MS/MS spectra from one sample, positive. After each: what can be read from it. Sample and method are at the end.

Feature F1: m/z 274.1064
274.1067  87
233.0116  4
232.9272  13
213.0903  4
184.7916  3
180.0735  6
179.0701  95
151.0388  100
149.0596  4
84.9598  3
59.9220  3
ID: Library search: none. Formula candidates: C15H16NO4+ 0.84. If right, neutral C15H15NO4, [M+H]+. Assuming C15H16NO4+: fragment formulas: 179.0701 C10H11O3+, 151.0388 C8H7O3+. Retention 1.9 min.

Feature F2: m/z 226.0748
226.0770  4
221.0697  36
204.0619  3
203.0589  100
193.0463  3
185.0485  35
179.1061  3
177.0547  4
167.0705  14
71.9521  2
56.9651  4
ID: Likely metal adduct ion. Retention 2.0 min.

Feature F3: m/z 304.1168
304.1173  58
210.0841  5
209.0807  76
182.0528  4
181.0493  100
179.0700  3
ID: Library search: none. Formula candidates: C16H18NO5+ 0.60. If right, neutral C16H17NO5, [M+H]+. Assuming C16H18NO5+: main product ions: 209.0807 C11H13O4+, 181.0493 C9H9O4+. Retention 2.0 min.

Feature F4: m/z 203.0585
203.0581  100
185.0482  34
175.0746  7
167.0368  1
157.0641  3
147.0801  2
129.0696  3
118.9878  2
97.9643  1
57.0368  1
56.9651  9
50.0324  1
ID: Probably not a sample metabolite as such: calcium adduct ion, CaC7H15O4+. Retention 2.0 min.

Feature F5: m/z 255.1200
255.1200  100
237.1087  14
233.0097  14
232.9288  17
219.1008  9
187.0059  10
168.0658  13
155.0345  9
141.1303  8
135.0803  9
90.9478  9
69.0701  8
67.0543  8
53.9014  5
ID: Best ion formula, uncertain: C11H20NaO5+. The call may need more than this one scan. Retention 2.0 min.

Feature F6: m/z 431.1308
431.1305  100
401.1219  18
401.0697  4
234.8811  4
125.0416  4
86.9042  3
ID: Ion formula C20H24NaO9+; adduct and structure open. This ion alone may not settle the call. Retention 2.0 min.

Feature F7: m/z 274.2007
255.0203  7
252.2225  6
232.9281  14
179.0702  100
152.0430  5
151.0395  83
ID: Best ion formula, uncertain: C14H28NO4+. This ion alone may not settle the call. Much of the strong signal is not assigned to this ion. Retention 2.0 min.

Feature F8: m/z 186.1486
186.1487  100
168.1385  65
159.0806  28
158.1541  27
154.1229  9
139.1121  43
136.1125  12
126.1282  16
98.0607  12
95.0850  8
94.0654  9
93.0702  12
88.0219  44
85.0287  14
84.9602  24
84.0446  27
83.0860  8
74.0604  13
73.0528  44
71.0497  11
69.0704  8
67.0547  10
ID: Ion C10H20NO2+, likely [M+H]+ of C10H19NO2; structure open. Retention 2.0 min.
Assigned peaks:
  67.0547: C5H7+ (C5H13NO2 lost)
  69.0704: C5H9+ (C5H11NO2 lost)
  71.0497: C4H7O+ (C6H13NO lost)
  74.0604: C3H8NO+ (C7H12O lost)
  83.0860: C6H11+ (C4H9NO2 lost)
  84.0446: C4H6NO+ (C6H14O lost)
  85.0287: C4H5O2+ (C6H15N lost)
  93.0702: C7H9+ (C3H11NO2 lost)
  94.0654: C6H8N+ (C4H12O2 lost)
  95.0850: C7H11+ (C3H9NO2 lost)
  98.0607: C5H8NO+ (C5H12O lost)
  126.1282: C8H16N+ (C2H4O2 lost)
  136.1125: C9H14N+ (CH6O2 lost)
  139.1121: C9H15O+ (CH5NO lost)
  154.1229: C9H16NO+ (CH4O lost)
  158.1541: C9H20NO+ (CO lost)
  168.1385: C10H18NO+ (H2O lost)
  186.1487: C10H20NO2+ (precursor)

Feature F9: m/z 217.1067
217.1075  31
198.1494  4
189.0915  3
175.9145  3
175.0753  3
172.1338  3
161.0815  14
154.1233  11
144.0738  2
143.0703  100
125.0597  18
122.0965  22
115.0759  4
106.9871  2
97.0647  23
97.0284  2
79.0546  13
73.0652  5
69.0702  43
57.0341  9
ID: Best ion formula, uncertain: C10H17O5+. Retention 2.1 min.
Assigned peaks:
  57.0341: C3H5O+ (C7H12O4 lost)
  69.0702: C5H9+ (C5H8O5 lost)
  73.0652: C4H9O+ (C6H8O4 lost)
  79.0546: C6H7+ (C4H10O5 lost)
  97.0647: C6H9O+ (C4H8O4 lost)
  125.0597: C7H9O2+ (C3H8O3 lost)
  143.0703: C7H11O3+ (C3H6O2 lost)
  161.0815: C7H13O4+ (C3H4O lost)
  217.1075: C10H17O5+ (precursor)

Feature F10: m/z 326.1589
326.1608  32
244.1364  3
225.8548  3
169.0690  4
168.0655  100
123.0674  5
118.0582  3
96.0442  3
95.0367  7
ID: Best ion formula, uncertain: C16H24NO6+. Retention 2.2 min.
Assigned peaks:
  168.0655: C8H10NO3+ (C8H14O3 lost)
  326.1608: C16H24NO6+ (precursor)

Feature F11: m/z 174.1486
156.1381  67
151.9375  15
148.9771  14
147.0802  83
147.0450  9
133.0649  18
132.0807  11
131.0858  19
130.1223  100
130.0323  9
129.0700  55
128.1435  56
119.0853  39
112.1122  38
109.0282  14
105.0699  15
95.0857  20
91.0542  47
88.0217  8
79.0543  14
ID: Ion C9H20NO2+, likely [M+H]+ of C9H19NO2; structure open. Retention 2.2 min.
Assigned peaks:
  79.0543: C6H7+ (C3H13NO2 lost)
  91.0542: C7H7+ (C2H13NO2 lost)
  95.0857: C7H11+ (C2H9NO2 lost)
  112.1122: C7H14N+ (C2H6O2 lost)
  128.1435: C8H18N+ (CH2O2 lost)
  130.1223: C7H16NO+ (C2H4O lost)
  156.1381: C9H18NO+ (H2O lost)

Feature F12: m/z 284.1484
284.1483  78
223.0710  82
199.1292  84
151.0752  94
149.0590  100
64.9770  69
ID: Best ion formula, uncertain: C14H22NO5+. This scan alone may not settle the call. Retention 2.2 min.

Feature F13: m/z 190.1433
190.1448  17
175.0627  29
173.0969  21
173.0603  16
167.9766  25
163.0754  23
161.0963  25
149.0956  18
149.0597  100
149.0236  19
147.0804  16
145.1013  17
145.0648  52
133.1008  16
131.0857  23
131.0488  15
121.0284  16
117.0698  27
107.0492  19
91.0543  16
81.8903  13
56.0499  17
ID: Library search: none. Formula: undetermined. Low-mass fragments fit 56.0499 C3H6N+. Retention 2.2 min.

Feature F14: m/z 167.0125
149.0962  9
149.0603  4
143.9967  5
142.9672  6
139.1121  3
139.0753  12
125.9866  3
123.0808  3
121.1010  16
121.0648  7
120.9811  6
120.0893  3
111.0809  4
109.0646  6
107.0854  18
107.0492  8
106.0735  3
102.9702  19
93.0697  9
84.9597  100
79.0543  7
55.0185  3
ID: Likely inorganic or metal-containing ion. This scan alone may not settle the call. Retention 2.3 min.

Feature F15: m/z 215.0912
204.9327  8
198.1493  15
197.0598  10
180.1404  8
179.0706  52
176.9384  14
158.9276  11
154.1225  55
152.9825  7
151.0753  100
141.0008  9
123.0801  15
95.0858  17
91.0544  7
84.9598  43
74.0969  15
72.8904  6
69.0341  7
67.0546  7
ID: Best ion formula, uncertain: C10H15O5+. Retention 2.3 min.
Assigned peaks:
  67.0546: C5H7+ (C5H8O5 lost)
  69.0341: C4H5O+ (C6H10O4 lost)
  91.0544: C7H7+ (C3H8O5 lost)
  95.0858: C7H11+ (C3H4O5 lost)
  123.0801: C8H11O+ (C2H4O4 lost)
  151.0753: C9H11O2+ (CH2O2 + H2O lost)
  179.0706: C10H11O3+ (2 H2O lost)

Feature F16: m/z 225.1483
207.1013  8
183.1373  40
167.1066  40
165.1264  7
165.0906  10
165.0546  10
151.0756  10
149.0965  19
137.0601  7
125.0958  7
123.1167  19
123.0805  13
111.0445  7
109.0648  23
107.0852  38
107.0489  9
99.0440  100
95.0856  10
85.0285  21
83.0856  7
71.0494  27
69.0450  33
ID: Ion C13H21O3+, likely [M+H]+ of C13H20O3; structure open. Retention 2.3 min.
Assigned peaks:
  71.0494: C4H7O+ (C9H14O2 lost)
  83.0856: C6H11+ (C7H10O3 lost)
  85.0285: C4H5O2+ (C9H16O lost)
  95.0856: C7H11+ (C6H10O3 lost)
  99.0440: C5H7O2+ (C8H14O lost)
  107.0489: C7H7O+ (C6H14O2 lost)
  107.0852: C8H11+ (C5H10O3 lost)
  109.0648: C7H9O+ (C6H12O2 lost)
  111.0445: C6H7O2+ (C7H14O lost)
  123.0805: C8H11O+ (C5H10O2 lost)
  123.1167: C9H15+ (C4H6O3 lost)
  125.0958: C8H13O+ (C5H8O2 lost)
  137.0601: C8H9O2+ (C5H12O lost)
  149.0965: C10H13O+ (C3H8O2 lost)
  151.0756: C9H11O2+ (C4H10O lost)
  165.0906: C10H13O2+ (C3H8O lost)
  165.1264: C11H17O+ (C2H4O2 lost)
  167.1066: C10H15O2+ (C3H6O lost)
  183.1373: C11H19O2+ (C2H2O lost)

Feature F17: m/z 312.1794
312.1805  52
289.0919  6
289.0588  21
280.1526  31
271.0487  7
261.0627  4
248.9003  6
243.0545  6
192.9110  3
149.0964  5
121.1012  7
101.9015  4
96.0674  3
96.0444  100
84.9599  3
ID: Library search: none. Formula: undetermined. Precursor loses CH4O to 280.1526. Low-mass fragments fit 121.1012 C9H13+, 96.0444 C5H6NO+. Retention 2.3 min.

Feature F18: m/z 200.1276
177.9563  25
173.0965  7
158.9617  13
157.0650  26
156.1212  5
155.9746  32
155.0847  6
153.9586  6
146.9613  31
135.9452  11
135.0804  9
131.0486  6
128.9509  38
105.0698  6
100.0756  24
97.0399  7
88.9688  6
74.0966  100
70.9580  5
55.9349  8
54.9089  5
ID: Ion C10H18NO3+, likely [M+H]+ of C10H17NO3; structure open. Much of the strong signal is not assigned to this ion. Retention 2.3 min.

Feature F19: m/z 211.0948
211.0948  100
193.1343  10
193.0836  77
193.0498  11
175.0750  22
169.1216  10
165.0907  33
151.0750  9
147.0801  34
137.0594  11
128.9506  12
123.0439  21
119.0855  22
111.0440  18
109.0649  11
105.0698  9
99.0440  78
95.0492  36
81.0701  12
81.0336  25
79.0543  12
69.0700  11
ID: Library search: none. Formula: undetermined. Precursor loses H2O to 193.0836, 2 H2O to 175.0750, CH2O2 to 165.0907, CH2O2 + H2O to 147.0801. Low-mass fragments fit 123.0439 C7H7O2+, 119.0855 C9H11+, 111.0440 C6H7O2+, 109.0649 C7H9O+, 105.0698 C8H9+, 99.0440 C5H7O2+, 95.0492 C6H7O+, 81.0701 C6H9+, 81.0336 C5H5O+, 79.0543 C6H7+, 69.0700 C5H9+. Retention 2.3 min.

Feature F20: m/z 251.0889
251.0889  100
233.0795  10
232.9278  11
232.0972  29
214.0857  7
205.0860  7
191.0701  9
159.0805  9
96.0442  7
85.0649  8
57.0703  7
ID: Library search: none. Formula: undetermined. Precursor loses H2O to 233.0795. Low-mass fragments fit 96.0442 C5H6NO+, 85.0649 C5H9O+, 57.0703 C4H9+. Retention 2.3 min.

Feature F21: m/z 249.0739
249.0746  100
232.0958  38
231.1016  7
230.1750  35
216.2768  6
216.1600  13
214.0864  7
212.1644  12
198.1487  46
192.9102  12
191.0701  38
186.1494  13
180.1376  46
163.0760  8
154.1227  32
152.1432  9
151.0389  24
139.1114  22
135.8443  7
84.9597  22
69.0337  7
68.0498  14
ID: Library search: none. Formula: undetermined. Low-mass fragments fit 69.0337 C4H5O+, 68.0498 C4H6N+. Retention 2.3 min.

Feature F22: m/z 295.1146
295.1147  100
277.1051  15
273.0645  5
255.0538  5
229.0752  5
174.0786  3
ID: Best ion formula, uncertain: C13H20NaO6+. Retention 2.4 min.

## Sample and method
Mass spectrometer: Q Exactive
Preparation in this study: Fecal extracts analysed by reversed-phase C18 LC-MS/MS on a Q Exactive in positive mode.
Run type: medium control
Dataset: ONR Primary - Rat - fecal
